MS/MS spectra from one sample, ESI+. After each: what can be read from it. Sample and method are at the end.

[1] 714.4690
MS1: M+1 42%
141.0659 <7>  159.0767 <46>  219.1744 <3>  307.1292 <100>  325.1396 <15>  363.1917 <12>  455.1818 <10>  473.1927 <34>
[M+NH4]+ of C40H60N2O8, probably Antioxidant 697, CC(C)(C)c1cc(CCC(=O)OCCNC(=O)C(=O)NCCOC(=O)CCc2cc(C(C)(C)C)c(O)c(C(C)(C)C)c2)cc(C(C)(C)C)c1O. Confidence 0.84. Eluted at 3.9 min. Energy setting: 27.5.
Possible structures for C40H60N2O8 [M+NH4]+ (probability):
  Antioxidant 697, CC(C)(C)c1cc(CCC(=O)OCCNC(=O)C(=O)NCCOC(=O)CCc2cc(C(C)(C)C)c(O)c(C(C)(C)C)c2)cc(C(C)(C)C)c1O, p=0.84
  not listed, p=0.16
Annotated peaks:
  141.0659 C6H9N2O2+
  159.0767 C6H11N2O3+
  307.1292 C15H19N2O5+
  473.1927 C24H29N2O8+

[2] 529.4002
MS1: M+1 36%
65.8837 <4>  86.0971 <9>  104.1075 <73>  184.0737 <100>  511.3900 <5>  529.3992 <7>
Formula candidates: C32H53N2O4+ (65% of fragment height). If right, neutral C32H52N2O4, [M+H]+. Assuming C32H53N2O4+: peaks explained: 104.1075 C5H14NO+, 86.0971 C5H12N+. Eluted at 3.9 min. Energy setting: 27.5.

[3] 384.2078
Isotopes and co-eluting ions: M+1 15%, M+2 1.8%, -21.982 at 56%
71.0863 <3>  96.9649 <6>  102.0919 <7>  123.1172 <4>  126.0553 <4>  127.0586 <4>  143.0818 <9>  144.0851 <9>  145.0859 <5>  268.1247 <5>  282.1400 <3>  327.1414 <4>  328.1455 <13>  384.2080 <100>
The ion is C18H32NaO7+. The selected precursor is its M+1 isotope peak. Eluted at 4.0 min. Energy setting: 27.5.

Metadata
Species: Homo sapiens
MS platform: Thermo Q Exactive Orbitrap
Extract: acetonitrile phase (polar lipids)
Material: adipose tissue
Clinical group: healthy
Sample metadata: sample source: Abdominal WAT; chromatography: Reversed phase; Thermo Accucore C18 (150 x 2.1mm,2.6um); extraction phase: ACN
Data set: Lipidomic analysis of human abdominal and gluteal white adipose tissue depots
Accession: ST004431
